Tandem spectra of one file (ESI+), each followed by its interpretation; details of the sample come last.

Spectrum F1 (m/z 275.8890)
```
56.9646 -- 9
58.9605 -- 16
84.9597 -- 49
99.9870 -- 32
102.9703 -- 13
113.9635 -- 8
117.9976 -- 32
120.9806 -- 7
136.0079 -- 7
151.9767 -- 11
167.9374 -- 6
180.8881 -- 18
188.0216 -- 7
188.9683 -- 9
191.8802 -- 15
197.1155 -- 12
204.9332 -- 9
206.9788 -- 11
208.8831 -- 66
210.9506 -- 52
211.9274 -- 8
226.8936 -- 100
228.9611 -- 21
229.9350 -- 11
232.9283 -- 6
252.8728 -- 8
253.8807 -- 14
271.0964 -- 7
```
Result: Likely inorganic or metal-containing ion. Confidence 0.80. CE 30.

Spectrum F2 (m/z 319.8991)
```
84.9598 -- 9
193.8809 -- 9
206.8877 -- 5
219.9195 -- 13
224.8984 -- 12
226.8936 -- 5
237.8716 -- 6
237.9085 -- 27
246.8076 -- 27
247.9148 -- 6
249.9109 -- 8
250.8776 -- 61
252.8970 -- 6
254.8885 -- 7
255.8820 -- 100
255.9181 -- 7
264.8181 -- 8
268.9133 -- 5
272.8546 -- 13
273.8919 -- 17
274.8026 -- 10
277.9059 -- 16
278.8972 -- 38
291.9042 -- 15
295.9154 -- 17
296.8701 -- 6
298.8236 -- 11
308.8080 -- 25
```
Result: Likely inorganic or metal-containing ion. Confidence 0.80. CE 25.

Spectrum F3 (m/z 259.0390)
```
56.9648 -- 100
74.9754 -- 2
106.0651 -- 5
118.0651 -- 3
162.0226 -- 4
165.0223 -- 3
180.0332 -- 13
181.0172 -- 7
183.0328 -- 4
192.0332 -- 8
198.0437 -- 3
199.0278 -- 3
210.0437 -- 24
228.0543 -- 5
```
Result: Reads as calcium adduct ion (CaC11H11N2O3+). Confidence 0.60. CE 50.

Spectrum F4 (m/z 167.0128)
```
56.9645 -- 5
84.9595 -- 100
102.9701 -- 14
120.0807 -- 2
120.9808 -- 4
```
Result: Likely inorganic or metal-containing ion. Confidence 0.80. CE 30.

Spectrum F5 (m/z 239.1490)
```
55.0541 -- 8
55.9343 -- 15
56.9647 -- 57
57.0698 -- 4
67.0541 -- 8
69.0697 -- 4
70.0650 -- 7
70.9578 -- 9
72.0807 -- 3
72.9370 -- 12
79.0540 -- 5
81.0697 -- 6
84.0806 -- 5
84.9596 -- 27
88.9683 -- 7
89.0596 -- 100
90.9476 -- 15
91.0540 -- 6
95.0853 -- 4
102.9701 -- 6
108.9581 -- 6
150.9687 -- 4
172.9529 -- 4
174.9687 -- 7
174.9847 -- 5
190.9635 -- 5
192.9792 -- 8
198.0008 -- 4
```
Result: Ion formula probably C10H23O6+. Much of the strong signal is not assigned to this ion. CE 50.

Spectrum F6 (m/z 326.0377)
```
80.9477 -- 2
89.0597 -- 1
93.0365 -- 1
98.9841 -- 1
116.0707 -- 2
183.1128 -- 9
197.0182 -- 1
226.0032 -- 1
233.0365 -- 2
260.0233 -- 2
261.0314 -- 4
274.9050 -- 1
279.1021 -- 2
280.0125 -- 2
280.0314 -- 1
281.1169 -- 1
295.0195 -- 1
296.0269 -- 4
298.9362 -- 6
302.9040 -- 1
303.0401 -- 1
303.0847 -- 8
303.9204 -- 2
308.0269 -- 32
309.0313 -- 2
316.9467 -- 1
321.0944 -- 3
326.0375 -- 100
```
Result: Likely Urothion, CSc1c(C(O)CO)sc2nc3nc(N)[nH]c(=O)c3nc12 (C11H11N5O3S2, [M+H]+). Confidence 0.71. CE 20.
Candidates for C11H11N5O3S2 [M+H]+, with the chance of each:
0.71 Urothion, CSc1c(C(O)CO)sc2nc3nc(N)[nH]c(=O)c3nc12
0.29 other
Annotated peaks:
326.0375 = precursor
308.0269 = C11H10N5O2S2+
296.0269 = C10H10N5O2S2+
261.0314 = C10H7N5O2S+•
260.0233 = C10H6N5O2S+
226.0032 = C6H4N5O3S+

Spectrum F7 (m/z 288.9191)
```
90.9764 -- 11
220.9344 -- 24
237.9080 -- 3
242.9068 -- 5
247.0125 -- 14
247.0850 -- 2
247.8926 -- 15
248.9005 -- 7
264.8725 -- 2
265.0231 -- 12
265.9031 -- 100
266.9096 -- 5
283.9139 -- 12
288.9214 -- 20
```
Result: Likely inorganic or metal-containing ion. Confidence 0.80. CE 10.

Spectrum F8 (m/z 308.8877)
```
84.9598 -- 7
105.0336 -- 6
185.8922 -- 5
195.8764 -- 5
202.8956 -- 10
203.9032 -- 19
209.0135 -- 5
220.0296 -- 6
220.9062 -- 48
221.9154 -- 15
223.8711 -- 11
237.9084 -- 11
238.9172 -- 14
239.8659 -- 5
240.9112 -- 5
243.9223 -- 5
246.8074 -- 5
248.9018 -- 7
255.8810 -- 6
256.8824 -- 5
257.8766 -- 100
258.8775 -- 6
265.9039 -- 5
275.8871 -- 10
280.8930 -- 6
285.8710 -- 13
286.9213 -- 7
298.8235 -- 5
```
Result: Likely inorganic or metal-containing ion. Confidence 0.80. CE 25.

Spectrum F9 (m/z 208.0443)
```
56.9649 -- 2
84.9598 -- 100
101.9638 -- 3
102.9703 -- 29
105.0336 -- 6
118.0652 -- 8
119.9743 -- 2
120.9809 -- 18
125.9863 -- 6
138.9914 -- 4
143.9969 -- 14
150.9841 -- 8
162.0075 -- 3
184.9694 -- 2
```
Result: Likely inorganic or metal-containing ion. Confidence 0.80. CE 30.

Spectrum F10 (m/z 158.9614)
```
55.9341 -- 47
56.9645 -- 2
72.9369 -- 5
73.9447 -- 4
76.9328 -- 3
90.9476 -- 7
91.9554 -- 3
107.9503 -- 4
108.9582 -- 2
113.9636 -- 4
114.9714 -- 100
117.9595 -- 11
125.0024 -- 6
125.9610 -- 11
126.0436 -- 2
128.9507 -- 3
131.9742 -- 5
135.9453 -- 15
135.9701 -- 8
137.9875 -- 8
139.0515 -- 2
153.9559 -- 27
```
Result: Likely inorganic or metal-containing ion. Confidence 0.80. CE 20.

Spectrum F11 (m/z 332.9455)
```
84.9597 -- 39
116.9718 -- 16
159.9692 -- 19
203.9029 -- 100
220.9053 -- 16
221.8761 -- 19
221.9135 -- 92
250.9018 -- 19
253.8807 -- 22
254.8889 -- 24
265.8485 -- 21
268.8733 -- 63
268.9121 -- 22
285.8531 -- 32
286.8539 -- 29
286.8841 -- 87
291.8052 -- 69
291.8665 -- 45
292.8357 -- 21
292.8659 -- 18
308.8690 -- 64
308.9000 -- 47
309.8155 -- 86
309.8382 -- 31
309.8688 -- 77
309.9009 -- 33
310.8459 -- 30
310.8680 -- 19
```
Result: Likely inorganic or metal-containing ion. Confidence 0.80. CE 25.

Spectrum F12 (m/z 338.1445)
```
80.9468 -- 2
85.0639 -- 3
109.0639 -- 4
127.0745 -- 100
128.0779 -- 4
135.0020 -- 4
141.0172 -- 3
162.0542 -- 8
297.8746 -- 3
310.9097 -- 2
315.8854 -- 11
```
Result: Ion C13H24NO9+, likely [M+NH4]+ of C13H20O9; structure open. A better scan would help confirm this. Confidence 0.88. CE 20.
Annotated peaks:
162.0542 = C9H8NO2+
127.0745 = C7H11O2+

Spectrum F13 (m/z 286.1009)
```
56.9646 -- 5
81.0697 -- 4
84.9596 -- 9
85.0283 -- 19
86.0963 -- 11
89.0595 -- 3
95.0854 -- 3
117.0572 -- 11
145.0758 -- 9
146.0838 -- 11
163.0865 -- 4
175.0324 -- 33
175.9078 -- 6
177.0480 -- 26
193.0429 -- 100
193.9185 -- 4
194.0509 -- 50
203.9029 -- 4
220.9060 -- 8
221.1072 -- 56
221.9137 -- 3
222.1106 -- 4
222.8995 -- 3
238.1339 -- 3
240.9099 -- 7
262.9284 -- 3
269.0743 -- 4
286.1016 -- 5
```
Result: Ion formula probably C15H16N3OS+. Confidence 0.82. CE 30.
Annotated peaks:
286.1016 = precursor
221.1072 = C15H13N2+
194.0509 = C9H10N2OS+•
193.0429 = C9H9N2OS+
177.0480 = C9H9N2S+
175.0324 = C9H7N2S+
163.0865 = C9H11N2O+
146.0838 = C9H10N2+•
145.0758 = C9H9N2+
117.0572 = C8H7N+•

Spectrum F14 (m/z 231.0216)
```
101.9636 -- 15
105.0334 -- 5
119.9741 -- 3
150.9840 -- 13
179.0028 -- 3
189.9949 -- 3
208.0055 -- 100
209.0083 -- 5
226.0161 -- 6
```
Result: Reads as iron adduct ion (FeC10H11N2O+). Confidence 0.68. CE 25.

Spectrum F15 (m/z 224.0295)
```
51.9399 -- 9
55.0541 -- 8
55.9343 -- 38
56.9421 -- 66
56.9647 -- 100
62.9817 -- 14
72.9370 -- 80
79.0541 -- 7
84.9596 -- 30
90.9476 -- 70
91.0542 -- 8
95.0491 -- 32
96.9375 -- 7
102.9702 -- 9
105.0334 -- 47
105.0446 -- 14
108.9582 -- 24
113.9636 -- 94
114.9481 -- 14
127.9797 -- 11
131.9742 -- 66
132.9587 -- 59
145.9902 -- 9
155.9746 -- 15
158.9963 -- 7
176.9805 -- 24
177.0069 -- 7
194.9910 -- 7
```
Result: Likely inorganic or metal-containing ion. Confidence 0.65. CE 50.

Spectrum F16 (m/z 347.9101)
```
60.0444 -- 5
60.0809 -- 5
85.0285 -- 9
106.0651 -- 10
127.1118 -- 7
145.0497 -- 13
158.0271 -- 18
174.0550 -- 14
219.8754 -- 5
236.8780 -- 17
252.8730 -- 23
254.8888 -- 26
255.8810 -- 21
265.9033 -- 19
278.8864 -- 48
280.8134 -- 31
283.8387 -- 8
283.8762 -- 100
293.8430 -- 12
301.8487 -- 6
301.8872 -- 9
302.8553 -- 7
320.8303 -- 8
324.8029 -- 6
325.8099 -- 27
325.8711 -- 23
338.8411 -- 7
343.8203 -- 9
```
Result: Likely inorganic or metal-containing ion. Confidence 0.80. CE 25.

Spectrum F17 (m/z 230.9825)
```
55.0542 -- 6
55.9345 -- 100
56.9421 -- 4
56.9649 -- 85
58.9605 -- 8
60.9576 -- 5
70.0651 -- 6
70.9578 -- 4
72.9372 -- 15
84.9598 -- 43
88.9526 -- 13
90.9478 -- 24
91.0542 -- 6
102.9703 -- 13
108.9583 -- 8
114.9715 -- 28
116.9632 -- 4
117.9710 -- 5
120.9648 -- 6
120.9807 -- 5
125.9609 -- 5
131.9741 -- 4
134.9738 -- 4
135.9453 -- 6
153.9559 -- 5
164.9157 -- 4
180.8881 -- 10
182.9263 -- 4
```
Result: Likely inorganic or metal-containing ion. Confidence 0.80. CE 50.

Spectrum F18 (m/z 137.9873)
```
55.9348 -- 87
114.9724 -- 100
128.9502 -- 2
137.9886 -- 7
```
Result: Likely inorganic or metal-containing ion. Confidence 0.80. CE 25.

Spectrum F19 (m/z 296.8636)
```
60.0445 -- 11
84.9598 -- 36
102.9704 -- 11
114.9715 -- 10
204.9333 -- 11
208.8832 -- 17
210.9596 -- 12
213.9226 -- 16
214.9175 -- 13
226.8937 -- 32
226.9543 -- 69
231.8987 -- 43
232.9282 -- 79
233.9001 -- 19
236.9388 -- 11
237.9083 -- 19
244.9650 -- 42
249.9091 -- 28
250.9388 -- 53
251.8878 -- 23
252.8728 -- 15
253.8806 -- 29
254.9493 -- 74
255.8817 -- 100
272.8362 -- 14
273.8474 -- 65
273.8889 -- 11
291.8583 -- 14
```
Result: Likely inorganic or metal-containing ion. Confidence 0.65. CE 25.

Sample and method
Study organism: Homo sapiens
Project: Recurrent unidentified spectra of human plasma (consensus spectra)
